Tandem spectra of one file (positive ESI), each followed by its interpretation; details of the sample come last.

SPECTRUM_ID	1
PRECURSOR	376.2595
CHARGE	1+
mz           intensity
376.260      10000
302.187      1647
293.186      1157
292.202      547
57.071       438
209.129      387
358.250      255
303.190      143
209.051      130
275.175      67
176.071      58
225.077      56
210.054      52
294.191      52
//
The ion is C21H34N3O3+. Retention 17.7 min.

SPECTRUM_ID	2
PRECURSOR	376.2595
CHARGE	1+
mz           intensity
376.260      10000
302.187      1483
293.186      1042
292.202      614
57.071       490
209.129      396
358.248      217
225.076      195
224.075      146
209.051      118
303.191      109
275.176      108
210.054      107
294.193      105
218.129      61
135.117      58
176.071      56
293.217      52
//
The ion is C21H34N3O3+. Retention 17.7 min.

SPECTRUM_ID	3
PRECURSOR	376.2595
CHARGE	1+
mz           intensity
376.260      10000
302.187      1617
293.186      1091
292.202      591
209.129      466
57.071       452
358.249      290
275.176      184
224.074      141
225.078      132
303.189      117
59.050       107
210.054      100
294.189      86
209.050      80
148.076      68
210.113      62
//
The ion is C21H34N3O3+. Retention 17.7 min.

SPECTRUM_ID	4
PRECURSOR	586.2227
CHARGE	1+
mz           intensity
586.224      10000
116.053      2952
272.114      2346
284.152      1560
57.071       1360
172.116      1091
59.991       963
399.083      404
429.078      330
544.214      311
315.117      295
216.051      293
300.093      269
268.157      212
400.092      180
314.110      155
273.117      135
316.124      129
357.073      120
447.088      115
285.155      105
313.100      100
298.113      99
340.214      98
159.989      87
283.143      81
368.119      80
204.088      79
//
Losses from the precursor: C2H2O to 544.214. Low-mass fragments fit 57.071 C4H9+. Retention 17.7 min.

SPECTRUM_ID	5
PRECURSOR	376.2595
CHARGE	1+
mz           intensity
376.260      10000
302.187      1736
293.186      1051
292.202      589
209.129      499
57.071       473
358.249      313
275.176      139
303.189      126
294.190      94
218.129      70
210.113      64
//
The ion is C21H34N3O3+. Retention 17.7 min.

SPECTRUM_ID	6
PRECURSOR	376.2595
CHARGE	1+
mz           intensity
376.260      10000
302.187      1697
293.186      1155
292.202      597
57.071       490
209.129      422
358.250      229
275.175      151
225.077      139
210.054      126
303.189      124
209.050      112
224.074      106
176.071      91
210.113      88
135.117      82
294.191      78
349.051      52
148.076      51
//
Tentative composition C21H34N3O3+. This spectrum alone may not be enough to confirm it. Retention 17.7 min.
Fragment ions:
57.071 C4H9+
135.117 C10H15+
176.071 C10H10NO2+
209.129 C11H17N2O2+ loss of C10H17NO
210.113 C11H16NO3+ loss of C10H18N2
302.187 C17H24N3O2+ loss of C4H10O
358.250 C21H32N3O2+ loss of H2O
376.260 precursor
Chance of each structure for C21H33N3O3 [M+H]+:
CC(C)(C)C(=O)Nc1cc(NC(=O)C(C)(C)C)cc(NC(=O)C(C)(C)C)c1 (24%)
CC(C)CC(=O)N1CCC(Oc2nc(C(C)C)nc3c2CCOCC3)CC1 (5%)
other (71%)

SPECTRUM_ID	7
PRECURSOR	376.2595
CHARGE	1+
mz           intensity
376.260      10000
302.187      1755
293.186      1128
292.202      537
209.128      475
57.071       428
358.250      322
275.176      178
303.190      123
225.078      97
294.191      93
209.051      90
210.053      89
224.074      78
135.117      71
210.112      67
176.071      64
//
The ion is C21H34N3O3+. Retention 17.7 min.

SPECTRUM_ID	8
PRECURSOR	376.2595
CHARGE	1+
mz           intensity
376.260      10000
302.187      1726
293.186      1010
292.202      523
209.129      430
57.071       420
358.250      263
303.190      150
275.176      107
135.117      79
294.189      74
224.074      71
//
The ion is C21H34N3O3+. Retention 17.7 min.

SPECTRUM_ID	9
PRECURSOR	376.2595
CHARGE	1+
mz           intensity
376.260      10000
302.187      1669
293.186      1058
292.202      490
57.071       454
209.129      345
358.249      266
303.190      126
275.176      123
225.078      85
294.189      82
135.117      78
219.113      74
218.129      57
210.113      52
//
The ion is C21H34N3O3+. Retention 17.7 min.

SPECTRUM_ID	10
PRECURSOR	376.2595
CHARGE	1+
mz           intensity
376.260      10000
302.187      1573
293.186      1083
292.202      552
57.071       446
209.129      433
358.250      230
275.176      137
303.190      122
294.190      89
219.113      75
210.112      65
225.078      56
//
The ion is C21H34N3O3+. Retention 17.8 min.

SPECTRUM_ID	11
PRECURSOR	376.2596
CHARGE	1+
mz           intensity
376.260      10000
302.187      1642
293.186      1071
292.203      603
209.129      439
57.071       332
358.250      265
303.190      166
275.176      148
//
[M+H]+ of C21H33N3O3, probably CC(C)(C)C(=O)Nc1cc(NC(=O)C(C)(C)C)cc(NC(=O)C(C)(C)C)c1. Class: Benzene and substituted derivatives. Retention 17.8 min.
Fragment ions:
57.071 C4H9+
209.129 C11H17N2O2+ loss of C10H17NO
275.176 C16H23N2O2+ loss of C5H11NO
292.203 C16H26N3O2+ loss of C5H8O
302.187 C17H24N3O2+ loss of C4H10O
358.250 C21H32N3O2+ loss of H2O
376.260 precursor
Chance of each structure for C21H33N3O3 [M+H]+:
CC(C)(C)C(=O)Nc1cc(NC(=O)C(C)(C)C)cc(NC(=O)C(C)(C)C)c1 (76%)
other (24%)

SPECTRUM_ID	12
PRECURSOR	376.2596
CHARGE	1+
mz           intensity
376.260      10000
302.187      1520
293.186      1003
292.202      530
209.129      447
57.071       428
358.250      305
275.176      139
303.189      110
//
[M+H]+ of C21H33N3O3, probably CC(C)(C)C(=O)Nc1cc(NC(=O)C(C)(C)C)cc(NC(=O)C(C)(C)C)c1. Class: Benzene and substituted derivatives. Retention 17.8 min.
Fragment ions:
57.071 C4H9+
209.129 C11H17N2O2+ loss of C10H17NO
302.187 C17H24N3O2+ loss of C4H10O
358.250 C21H32N3O2+ loss of H2O
376.260 precursor
Chance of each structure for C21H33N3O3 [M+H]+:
CC(C)(C)C(=O)Nc1cc(NC(=O)C(C)(C)C)cc(NC(=O)C(C)(C)C)c1 (76%)
other (24%)

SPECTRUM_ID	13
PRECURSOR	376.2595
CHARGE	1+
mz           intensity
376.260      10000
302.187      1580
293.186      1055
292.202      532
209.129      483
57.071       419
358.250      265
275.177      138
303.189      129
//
[M+H]+ of C21H33N3O3, probably CC(C)(C)C(=O)Nc1cc(NC(=O)C(C)(C)C)cc(NC(=O)C(C)(C)C)c1. Class: Benzene and substituted derivatives. Retention 17.8 min.
Fragment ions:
57.071 C4H9+
209.129 C11H17N2O2+ loss of C10H17NO
275.177 C16H23N2O2+ loss of C5H11NO
302.187 C17H24N3O2+ loss of C4H10O
358.250 C21H32N3O2+ loss of H2O
376.260 precursor
Chance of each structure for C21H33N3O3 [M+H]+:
CC(C)(C)C(=O)Nc1cc(NC(=O)C(C)(C)C)cc(NC(=O)C(C)(C)C)c1 (76%)
other (24%)

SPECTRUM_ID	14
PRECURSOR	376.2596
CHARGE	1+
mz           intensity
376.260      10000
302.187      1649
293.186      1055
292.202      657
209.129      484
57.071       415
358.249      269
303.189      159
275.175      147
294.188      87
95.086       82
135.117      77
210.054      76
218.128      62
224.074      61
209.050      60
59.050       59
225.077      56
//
The ion is C21H34N3O3+. Retention 17.8 min.

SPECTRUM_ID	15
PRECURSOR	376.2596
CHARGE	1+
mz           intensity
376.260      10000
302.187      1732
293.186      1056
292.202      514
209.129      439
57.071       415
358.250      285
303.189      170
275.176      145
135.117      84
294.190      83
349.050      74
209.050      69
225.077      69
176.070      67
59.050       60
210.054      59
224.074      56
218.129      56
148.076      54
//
[M+H]+ of C21H33N3O3, probably CC(C)(C)C(=O)Nc1cc(NC(=O)C(C)(C)C)cc(NC(=O)C(C)(C)C)c1. Class: Benzene and substituted derivatives. Retention 17.8 min.
Fragment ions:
57.071 C4H9+
135.117 C10H15+
209.129 C11H17N2O2+ loss of C10H17NO
275.176 C16H23N2O2+ loss of C5H11NO
302.187 C17H24N3O2+ loss of C4H10O
358.250 C21H32N3O2+ loss of H2O
376.260 precursor
Chance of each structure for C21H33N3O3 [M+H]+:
CC(C)(C)C(=O)Nc1cc(NC(=O)C(C)(C)C)cc(NC(=O)C(C)(C)C)c1 (76%)
other (24%)

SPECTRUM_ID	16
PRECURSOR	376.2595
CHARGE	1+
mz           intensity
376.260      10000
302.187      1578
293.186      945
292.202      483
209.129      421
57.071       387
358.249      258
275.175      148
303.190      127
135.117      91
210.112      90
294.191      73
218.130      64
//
The ion is C21H34N3O3+. Retention 17.8 min.

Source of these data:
Source given for the study: environmental samples
Study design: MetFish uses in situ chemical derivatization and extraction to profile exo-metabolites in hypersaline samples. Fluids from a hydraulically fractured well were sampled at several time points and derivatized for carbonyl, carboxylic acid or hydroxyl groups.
Method: hydroxyl derivatization
Data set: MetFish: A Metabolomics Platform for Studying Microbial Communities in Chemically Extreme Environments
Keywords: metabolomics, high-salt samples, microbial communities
